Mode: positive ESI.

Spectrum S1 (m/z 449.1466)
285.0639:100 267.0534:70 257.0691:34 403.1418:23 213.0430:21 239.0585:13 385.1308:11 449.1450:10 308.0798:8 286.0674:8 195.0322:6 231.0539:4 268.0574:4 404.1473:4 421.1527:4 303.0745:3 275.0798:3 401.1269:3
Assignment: Neutral losses: CH2O2 to 403.1418, CH2O2 + H2O to 385.1308. Formula: undetermined. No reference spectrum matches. Eluted at 2.4 min.

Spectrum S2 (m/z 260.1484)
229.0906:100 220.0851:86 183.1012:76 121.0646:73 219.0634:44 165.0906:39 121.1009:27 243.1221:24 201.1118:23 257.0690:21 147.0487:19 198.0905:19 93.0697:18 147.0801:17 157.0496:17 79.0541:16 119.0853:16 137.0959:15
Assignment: Neutral losses: NH3 to 243.1221. Assigned ions: 243.1221 C12H19O5+, 201.1118 C10H17O4+, 183.1012 C10H15O3+, 165.0906 C10H13O2+, 121.0646 C8H9O+, 93.0697 C7H9+. Ion C12H22NO5+, likely [M+NH4]+ of C12H18O5; structure open. Eluted at 2.4 min.

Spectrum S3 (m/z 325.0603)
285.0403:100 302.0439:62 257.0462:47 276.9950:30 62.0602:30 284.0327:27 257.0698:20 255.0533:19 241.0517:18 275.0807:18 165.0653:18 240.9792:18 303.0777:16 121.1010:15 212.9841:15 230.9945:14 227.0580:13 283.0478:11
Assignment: Probably not a sample metabolite as such: iron adduct ion, FeC13H19NO5+. Eluted at 2.1 min.

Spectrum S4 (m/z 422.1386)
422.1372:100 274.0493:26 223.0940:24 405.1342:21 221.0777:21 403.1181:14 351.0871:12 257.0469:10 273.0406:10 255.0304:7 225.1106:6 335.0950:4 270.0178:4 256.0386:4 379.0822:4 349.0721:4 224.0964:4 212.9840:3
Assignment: Probably not a sample metabolite as such: iron adduct ion, FeC17H33NO5Cl+. Eluted at 1.9 min.

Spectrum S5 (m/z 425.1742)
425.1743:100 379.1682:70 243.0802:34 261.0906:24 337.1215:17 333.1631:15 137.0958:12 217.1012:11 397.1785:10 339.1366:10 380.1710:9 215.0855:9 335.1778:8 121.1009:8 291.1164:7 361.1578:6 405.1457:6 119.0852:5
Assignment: Neutral losses: CO to 397.1785, CH2O2 to 379.1682. Low-mass fragments fit 137.0958 C9H13O+, 119.0852 C9H11+. Ranked ion formulas (unconfirmed): C28H25O4+, score 0.89; C20H29N2O6S+, score 0.10. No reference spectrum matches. Eluted at 2.4 min.

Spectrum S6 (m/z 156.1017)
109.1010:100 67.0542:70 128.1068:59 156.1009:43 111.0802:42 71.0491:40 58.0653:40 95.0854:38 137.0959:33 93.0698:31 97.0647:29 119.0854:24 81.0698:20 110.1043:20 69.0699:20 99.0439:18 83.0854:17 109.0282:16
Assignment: Neutral losses: CO to 128.1068, CH3NO to 111.0802, C2H5NO2 to 81.0698. Fragment formulas: 111.0802 C7H11O+, 95.0854 C7H11+, 71.0491 C4H7O+, 67.0542 C5H7+. Ion formula C8H14NO2+; adduct and structure open. Eluted at 1.9 min.

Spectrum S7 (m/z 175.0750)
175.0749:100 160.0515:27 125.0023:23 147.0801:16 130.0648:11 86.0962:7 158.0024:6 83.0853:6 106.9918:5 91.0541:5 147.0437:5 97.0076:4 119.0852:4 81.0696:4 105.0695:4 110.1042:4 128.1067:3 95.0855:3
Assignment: Neutral losses: CO to 147.0801, C2H4 to 147.0437. Low-mass fragments fit 130.0648 C9H8N+, 119.0852 C9H11+, 91.0541 C7H7+, 86.0962 C5H12N+, 81.0696 C6H9+. Formula: undetermined. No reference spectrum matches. Eluted at 2.1 min.

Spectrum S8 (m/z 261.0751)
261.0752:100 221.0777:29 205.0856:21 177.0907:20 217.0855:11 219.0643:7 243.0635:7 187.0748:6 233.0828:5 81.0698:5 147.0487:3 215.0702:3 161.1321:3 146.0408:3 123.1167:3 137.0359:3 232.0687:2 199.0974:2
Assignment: Neutral losses: C2H2O to 219.0643, CO2 to 217.0855, CH2O2 to 215.0702, C2H2O3 to 187.0748. Ion formula C14H13O5+; adduct and structure open. This scan alone may not settle the call. Eluted at 1.8 min.
Ranked candidates for C14H12O5 [M+H]+: COc1cc(O)c2c(=O)oc3c(c2c1)C(=O)CC3C, p=0.05; 1-deoxyrubralactone, COc1cc(O)c2c(=O)oc3c(c2c1)C(C)CC3=O, p=0.05; 6-hydroxy-2,3,8-trimethyl-4-oxochromene-5,7-dicarbaldehyde, Cc1oc2c(C)c(C=O)c(O)c(C=O)c2c(=O)c1C, p=0.04; none of these, p=0.86

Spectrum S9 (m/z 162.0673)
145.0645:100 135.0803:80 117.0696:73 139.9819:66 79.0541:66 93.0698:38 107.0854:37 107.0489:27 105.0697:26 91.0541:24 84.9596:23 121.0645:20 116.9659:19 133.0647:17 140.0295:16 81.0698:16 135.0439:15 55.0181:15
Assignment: Tentative composition C7H13ClNO+. Possibly formed in the source. Eluted at 1.9 min.

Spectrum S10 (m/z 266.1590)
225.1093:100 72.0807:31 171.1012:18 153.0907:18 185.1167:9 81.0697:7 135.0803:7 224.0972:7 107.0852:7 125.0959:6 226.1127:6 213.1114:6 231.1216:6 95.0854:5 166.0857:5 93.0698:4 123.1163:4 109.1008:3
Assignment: Tentative composition C11H24NO6+. The call may need more than this one scan. Some main peaks are unassigned, so the spectrum may be mixed. Eluted at 2.1 min.

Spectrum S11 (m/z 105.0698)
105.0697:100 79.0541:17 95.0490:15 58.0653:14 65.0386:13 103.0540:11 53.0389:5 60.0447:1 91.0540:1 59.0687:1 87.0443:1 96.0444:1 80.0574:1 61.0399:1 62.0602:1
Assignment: Fragments: 79.0541 C6H7+, 65.0386 C5H5+, 53.0389 C4H5+. Ion formula C8H9+; adduct and structure open. Eluted at 1.8 min.

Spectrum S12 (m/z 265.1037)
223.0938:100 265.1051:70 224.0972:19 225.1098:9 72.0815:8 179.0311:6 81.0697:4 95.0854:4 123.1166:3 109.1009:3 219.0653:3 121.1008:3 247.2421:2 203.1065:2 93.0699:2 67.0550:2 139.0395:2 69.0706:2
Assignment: Neutral losses: C2H2O to 223.0938. Formula: undetermined. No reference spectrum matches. Eluted at 2.2 min.

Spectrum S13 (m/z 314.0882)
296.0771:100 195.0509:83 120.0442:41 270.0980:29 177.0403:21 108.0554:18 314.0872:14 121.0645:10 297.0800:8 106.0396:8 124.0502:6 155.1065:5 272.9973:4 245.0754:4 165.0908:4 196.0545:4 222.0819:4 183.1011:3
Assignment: Neutral losses: H2O to 296.0771, CO2 to 270.0980. Peaks explained: 296.0771 C14H10N5O3+, 195.0509 C7H7N4O3+, 120.0442 C7H6NO+. [M+H]+ of C14H11N5O4; best candidate, uncertain: 4-[(2,4-dioxo-1H-pteridin-6-yl)methylamino]benzoic acid, O=C(O)c1ccc(NCc2cnc3[nH]c(=O)[nH]c(=O)c3n2)cc1. Likely class: Pteridines and derivatives. Eluted at 2.4 min.
Ranked candidates for C14H11N5O4 [M+H]+: 4-[(2,4-dioxo-1H-pteridin-6-yl)methylamino]benzoic acid, O=C(O)c1ccc(NCc2cnc3[nH]c(=O)[nH]c(=O)c3n2)cc1, p=0.67; none of these, p=0.33

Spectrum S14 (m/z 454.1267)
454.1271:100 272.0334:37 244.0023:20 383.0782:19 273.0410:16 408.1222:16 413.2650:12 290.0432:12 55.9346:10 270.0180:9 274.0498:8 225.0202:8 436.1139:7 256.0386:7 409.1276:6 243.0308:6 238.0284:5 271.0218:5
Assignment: Probably not a sample metabolite as such: iron adduct ion, FeC18H28N3O7+. Eluted at 2.4 min.

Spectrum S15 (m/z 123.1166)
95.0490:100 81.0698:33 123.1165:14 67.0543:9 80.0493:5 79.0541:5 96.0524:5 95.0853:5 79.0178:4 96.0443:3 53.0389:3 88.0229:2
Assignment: Neutral losses: C3H6 to 81.0698. Main product ions: 81.0698 C6H9+, 79.0541 C6H7+, 67.0543 C5H7+. Ion formula C9H15+; adduct and structure open. Eluted at 1.9 min.

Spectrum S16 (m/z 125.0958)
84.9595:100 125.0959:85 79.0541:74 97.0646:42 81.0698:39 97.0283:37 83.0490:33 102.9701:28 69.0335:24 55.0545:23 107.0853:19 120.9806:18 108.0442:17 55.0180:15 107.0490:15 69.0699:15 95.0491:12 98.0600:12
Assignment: Neutral losses: C2H4 to 97.0646, C3H6 to 83.0490, C2H6O to 79.0541, C4H8 to 69.0335. Main product ions: 97.0646 C6H9O+, 81.0698 C6H9+, 79.0541 C6H7+. Ion formula C8H13O+; adduct and structure open. Eluted at 2.1 min.

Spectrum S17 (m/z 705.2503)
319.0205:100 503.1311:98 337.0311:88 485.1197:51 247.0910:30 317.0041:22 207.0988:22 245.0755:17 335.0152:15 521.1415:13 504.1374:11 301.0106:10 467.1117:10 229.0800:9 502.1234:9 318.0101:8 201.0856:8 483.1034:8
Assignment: Formula: undetermined. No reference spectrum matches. Eluted at 1.7 min.

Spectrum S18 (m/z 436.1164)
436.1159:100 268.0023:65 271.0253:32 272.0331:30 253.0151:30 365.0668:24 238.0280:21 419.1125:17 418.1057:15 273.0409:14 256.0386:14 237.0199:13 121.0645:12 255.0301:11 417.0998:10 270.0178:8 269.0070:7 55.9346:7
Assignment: Neutral losses: H2O to 418.1057. Ranked ion formulas (unconfirmed): C19H22N3O7S+, score 0.85. Top candidate: [M+H]+ of C19H21N3O7S. Under C19H22N3O7S+: fragment formulas: 418.1057 C19H20N3O6S+, 268.0023 C9H6N3O5S+, 253.0151 C11H9O5S+, 121.0645 C8H9O+. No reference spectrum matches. Eluted at 2.4 min.

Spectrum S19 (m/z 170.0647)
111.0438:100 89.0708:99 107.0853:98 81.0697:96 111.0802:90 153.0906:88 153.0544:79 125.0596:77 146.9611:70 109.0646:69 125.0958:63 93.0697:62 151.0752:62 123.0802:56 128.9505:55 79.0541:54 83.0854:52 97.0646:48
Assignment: Low-mass fragments fit 111.0802 C7H11O+, 109.0646 C7H9O+, 107.0853 C8H11+, 93.0697 C7H9+, 81.0697 C6H9+. Formula: undetermined. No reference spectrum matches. Eluted at 1.6 min.

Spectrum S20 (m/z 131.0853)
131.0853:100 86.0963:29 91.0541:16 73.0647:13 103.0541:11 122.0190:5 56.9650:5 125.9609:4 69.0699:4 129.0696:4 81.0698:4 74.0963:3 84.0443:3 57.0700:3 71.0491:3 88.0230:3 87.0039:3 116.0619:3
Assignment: Neutral losses: C2H4 to 103.0541. Low-mass fragments fit 129.0696 C10H9+, 103.0541 C8H7+, 91.0541 C7H7+, 57.0700 C4H9+. Formula: undetermined. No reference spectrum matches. Eluted at 1.7 min.

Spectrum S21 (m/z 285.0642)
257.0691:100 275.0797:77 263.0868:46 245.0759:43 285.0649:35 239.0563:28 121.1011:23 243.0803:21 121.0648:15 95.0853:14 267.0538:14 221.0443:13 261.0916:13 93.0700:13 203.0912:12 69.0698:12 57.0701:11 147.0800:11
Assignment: Neutral losses: H2O to 267.0538, CO to 257.0691. Low-mass fragments fit 121.0648 C8H9O+, 95.0853 C7H11+, 93.0700 C7H9+, 69.0698 C5H9+, 57.0701 C4H9+. Formula: undetermined. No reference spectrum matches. Eluted at 2.3 min.

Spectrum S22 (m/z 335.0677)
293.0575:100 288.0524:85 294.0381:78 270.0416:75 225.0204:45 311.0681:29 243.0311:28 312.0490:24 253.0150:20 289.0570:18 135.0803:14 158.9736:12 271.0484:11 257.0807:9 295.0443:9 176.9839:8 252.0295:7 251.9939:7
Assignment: Neutral losses: C2H2O to 293.0575. Low-mass fragments fit 135.0803 C9H11O+. Formula: undetermined. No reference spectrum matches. Eluted at 2.1 min.

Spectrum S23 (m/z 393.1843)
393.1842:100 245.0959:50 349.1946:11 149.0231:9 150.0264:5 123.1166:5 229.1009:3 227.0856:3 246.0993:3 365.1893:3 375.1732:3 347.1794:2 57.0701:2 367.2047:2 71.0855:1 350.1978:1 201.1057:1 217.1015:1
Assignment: Neutral losses: CO2 to 349.1946. Low-mass fragments fit 123.1166 C9H15+. Ranked ion formulas (unconfirmed): C20H29N2O4S+, score 0.14. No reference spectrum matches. Eluted at 1.8 min.

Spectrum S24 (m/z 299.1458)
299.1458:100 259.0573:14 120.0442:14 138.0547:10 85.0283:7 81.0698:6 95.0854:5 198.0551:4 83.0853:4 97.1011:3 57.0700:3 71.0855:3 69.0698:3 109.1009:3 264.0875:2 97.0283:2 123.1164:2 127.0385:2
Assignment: Low-mass fragments fit 138.0547 C7H8NO2+, 95.0854 C7H11+, 85.0283 C4H5O2+, 83.0853 C6H11+, 81.0698 C6H9+. Formula: undetermined. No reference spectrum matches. Eluted at 2.0 min.

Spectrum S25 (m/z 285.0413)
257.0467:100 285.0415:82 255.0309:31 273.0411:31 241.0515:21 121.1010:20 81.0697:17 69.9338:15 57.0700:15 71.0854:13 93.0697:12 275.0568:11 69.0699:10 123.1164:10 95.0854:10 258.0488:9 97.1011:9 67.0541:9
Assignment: Probably not a sample metabolite as such: iron adduct ion, FeC11H17O5+. Eluted at 1.9 min.

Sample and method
Organism or sample type: Alternaria
MS platform: Q Exactive
Sample: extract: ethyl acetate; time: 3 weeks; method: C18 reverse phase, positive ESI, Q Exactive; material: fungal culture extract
Study: Chemical and Genetic Fungal Diversity
